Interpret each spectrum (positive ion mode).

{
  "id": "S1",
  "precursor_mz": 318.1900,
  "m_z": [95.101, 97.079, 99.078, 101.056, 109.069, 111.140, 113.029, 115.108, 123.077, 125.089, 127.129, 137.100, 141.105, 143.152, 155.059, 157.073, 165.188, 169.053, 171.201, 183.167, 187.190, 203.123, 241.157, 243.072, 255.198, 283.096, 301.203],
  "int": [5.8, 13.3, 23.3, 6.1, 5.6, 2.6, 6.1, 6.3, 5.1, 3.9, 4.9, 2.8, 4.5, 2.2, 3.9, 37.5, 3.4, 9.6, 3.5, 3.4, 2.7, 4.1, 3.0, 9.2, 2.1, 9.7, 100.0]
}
Composition C15H28NO6+; not identified further. This scan alone may not settle the call. Some main peaks are unassigned, so the spectrum may be mixed. Retention time: 80 s.

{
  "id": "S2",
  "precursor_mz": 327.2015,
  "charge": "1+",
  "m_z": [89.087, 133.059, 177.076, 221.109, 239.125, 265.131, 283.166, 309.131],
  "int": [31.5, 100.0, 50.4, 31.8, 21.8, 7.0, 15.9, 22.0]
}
Composition C14H31O8+; not identified further. Another ion of the same compound would help confirm this. Some main peaks are unassigned, so the spectrum may be mixed. Retention time: 148 s.

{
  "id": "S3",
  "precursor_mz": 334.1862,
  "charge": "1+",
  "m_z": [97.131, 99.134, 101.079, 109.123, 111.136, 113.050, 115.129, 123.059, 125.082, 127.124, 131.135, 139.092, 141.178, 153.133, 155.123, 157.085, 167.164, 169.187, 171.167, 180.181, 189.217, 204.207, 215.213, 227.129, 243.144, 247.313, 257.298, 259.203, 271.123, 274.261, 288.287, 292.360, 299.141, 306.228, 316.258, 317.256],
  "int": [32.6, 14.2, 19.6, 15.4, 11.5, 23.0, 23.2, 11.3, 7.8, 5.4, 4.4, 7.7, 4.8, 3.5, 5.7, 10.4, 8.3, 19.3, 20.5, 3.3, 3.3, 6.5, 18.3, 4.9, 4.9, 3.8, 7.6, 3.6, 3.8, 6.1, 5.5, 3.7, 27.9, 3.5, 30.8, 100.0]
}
Small ions: 127.124 C7H15N2+, 125.082 C5H9N4+. No confident formula. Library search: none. Retention time: 11 s.

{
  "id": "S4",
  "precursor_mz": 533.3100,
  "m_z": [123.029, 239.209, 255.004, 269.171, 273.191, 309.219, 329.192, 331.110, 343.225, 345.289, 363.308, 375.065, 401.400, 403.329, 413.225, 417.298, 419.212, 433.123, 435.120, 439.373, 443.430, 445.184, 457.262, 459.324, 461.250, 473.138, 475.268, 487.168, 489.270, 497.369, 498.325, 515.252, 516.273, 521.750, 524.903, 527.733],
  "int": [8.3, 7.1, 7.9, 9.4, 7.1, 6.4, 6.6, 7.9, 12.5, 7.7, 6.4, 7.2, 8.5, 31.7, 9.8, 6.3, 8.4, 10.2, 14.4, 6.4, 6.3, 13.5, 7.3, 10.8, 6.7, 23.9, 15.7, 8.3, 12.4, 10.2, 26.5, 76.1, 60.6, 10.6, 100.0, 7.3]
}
Best ion formula, uncertain: C28H46NaO8+. This scan alone may not settle the call. Retention time: 43 s.

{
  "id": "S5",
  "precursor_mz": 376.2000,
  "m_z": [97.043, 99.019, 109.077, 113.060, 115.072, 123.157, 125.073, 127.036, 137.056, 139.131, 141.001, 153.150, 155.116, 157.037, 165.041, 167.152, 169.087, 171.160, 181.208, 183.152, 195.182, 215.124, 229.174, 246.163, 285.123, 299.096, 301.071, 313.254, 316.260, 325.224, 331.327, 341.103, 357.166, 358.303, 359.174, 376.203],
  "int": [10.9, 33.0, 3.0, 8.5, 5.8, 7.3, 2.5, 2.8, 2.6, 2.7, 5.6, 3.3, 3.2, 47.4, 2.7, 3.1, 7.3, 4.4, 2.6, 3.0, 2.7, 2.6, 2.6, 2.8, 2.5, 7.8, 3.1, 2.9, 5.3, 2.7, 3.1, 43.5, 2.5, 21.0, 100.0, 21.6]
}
Precursor loses NH3 to 359.174. Small ions: 169.087 C9H13O3+, 113.060 C6H9O2+, 99.019 C3H3N2O2+. No confident formula. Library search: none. Retention time: 56 s.

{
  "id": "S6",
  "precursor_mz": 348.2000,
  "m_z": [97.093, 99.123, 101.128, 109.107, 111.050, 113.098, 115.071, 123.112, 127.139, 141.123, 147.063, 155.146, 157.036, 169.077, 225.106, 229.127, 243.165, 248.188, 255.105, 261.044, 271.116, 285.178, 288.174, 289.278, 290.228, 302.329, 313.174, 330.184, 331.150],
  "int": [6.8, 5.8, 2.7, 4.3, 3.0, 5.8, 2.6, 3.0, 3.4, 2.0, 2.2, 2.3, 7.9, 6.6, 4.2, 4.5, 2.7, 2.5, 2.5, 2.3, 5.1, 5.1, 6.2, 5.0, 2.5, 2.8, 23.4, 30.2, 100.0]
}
Best ion formula, uncertain: C16H30NO7+. This scan alone may not settle the call. Retention time: 8 s.

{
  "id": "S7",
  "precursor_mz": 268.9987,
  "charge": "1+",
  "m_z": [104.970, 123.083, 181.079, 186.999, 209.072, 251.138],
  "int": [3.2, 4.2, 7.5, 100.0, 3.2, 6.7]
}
Probably not a sample metabolite as such: salt cluster ion, C6H9O6Na4+. This scan alone may not settle the call. Retention time: 163 s.

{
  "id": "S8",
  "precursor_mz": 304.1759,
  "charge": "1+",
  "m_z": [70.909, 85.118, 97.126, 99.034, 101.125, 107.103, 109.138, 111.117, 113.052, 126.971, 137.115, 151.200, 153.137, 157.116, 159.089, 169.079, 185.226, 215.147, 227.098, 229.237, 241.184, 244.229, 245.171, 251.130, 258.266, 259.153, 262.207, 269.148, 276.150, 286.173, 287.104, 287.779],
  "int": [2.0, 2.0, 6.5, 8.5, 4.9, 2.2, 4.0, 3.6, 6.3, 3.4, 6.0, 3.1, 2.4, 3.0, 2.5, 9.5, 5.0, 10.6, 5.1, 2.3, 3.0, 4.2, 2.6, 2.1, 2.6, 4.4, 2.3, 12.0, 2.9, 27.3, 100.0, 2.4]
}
Best ion formula, uncertain: C14H26NO6+. This scan alone may not settle the call. Some main peaks are unassigned, so the spectrum may be mixed. Retention time: 186 s.

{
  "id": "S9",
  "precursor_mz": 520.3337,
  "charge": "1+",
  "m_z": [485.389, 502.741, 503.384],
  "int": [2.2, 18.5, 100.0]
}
Composition C22H50NO12+; not identified further. This scan alone may not settle the call. Some main peaks are unassigned, so the spectrum may be mixed. Retention time: 169 s.

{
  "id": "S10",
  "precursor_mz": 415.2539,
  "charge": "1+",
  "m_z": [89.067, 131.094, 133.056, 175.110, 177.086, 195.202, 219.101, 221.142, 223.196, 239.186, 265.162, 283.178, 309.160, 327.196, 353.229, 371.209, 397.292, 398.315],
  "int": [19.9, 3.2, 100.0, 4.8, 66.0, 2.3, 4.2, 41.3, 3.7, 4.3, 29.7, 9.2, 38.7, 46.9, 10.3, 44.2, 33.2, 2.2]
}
Composition C18H39O10+; not identified further. This scan alone may not settle the call. Some main peaks are unassigned, so the spectrum may be mixed. Retention time: 151 s.

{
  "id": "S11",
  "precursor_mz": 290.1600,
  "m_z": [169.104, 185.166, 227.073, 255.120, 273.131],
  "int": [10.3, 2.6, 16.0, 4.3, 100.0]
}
Best ion formula, uncertain: C13H24NO6+. This scan alone may not settle the call. Retention time: 105 s.

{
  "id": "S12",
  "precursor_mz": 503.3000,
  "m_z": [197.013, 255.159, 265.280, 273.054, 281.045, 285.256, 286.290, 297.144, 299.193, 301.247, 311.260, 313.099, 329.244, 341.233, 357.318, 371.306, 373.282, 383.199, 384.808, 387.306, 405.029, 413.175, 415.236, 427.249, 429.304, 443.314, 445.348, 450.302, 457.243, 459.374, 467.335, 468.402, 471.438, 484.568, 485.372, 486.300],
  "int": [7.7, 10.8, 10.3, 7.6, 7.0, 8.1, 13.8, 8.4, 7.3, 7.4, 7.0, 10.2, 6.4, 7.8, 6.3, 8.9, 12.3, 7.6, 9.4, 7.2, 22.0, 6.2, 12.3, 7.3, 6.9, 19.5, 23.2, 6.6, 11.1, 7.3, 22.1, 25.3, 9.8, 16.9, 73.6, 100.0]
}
Best ion formula, uncertain: C29H43O7+. This scan alone may not settle the call. Retention time: 30 s.

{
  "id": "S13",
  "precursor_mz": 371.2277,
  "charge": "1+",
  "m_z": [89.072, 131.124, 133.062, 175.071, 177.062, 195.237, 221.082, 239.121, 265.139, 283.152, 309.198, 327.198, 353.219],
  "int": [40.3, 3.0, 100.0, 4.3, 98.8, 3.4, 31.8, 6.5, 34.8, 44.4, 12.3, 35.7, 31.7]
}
Composition C16H35O9+; not identified further. This scan alone may not settle the call. Some main peaks are unassigned, so the spectrum may be mixed. Retention time: 151 s.

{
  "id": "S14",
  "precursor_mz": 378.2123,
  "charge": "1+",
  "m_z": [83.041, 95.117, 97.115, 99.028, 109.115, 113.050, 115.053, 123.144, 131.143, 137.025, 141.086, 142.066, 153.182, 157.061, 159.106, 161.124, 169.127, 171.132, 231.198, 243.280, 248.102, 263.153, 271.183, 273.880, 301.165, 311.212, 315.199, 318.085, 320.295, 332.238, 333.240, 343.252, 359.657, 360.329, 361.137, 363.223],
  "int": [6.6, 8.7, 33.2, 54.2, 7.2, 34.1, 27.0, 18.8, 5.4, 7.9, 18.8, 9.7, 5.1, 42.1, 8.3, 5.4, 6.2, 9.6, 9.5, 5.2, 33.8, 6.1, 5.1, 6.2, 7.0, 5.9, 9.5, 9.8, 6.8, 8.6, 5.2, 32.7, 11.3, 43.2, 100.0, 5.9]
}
Small ions: 157.061 C6H9N2O3+, 142.066 C10H8N+, 131.143 C8H19O+. No confident formula. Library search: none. Retention time: 2 s.

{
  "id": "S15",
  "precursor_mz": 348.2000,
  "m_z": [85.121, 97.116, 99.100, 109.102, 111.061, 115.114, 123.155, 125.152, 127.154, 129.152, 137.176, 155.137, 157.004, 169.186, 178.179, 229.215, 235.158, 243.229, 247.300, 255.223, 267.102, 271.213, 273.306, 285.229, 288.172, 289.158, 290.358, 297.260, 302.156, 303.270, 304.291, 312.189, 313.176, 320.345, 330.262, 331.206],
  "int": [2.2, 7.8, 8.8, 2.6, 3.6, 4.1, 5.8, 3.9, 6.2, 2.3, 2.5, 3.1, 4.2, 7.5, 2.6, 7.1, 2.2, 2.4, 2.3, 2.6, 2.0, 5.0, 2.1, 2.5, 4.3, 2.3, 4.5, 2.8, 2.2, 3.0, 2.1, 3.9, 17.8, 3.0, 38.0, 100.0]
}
Best ion formula, uncertain: C16H30NO7+. This scan alone may not settle the call. Some main peaks are unassigned, so the spectrum may be mixed. Retention time: 66 s.

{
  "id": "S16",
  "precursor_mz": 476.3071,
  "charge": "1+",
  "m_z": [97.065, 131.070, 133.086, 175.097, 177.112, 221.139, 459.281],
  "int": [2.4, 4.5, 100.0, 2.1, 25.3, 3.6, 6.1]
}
Likely decaethylene glycol, OCCOCCOCCOCCOCCOCCOCCOCCOCCOCCO (C20H42O11, [M+NH4]+). Class: Organooxygen compounds. Retention time: 168 s.
Chance of each structure for C20H42O11 [M+NH4]+: decaethylene glycol, OCCOCCOCCOCCOCCOCCOCCOCCOCCOCCO (0.86); other (0.14)
Assigned peaks: 459.281 C20H43O11+; 177.112 C8H17O4+ from *CCOCCOCCOCCO; 133.086 C6H13O3+ from *CCOCCOCCO; 131.070 C6H11O3+

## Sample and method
Source: Homo sapiens
Acquired on: LTQ Velos ETD
Preparation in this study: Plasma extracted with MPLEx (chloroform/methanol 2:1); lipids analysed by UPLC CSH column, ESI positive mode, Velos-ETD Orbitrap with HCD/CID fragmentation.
Method: LC-MS/MS lipidomics, positive mode
Material: blood plasma
Project: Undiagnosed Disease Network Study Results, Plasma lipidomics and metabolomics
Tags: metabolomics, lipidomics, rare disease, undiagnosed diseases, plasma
